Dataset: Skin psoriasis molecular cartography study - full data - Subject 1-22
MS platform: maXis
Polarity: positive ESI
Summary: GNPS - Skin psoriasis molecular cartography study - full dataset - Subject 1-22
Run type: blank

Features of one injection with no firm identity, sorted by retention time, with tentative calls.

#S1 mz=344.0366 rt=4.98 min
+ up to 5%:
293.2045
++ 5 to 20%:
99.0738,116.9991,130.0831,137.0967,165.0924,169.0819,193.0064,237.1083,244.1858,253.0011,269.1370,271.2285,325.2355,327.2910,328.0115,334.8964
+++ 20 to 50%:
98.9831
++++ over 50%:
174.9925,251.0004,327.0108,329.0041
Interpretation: Mass differences fit NH3 to 327.0108. By mass alone: 137.0967 C9H13O+.

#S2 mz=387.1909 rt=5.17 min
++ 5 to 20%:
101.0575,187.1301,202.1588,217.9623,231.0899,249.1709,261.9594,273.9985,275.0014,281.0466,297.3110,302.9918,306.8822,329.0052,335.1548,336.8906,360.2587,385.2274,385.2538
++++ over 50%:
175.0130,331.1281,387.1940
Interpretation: C21H27N2O5+; most likely C21H26N2O5 as [M+H]+. No structure assigned.

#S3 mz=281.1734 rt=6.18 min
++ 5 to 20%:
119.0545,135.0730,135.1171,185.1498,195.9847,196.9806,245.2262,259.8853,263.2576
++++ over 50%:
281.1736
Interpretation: Ion formula C14H26NaO4+; adduct and structure open. This ion alone may not settle the call.
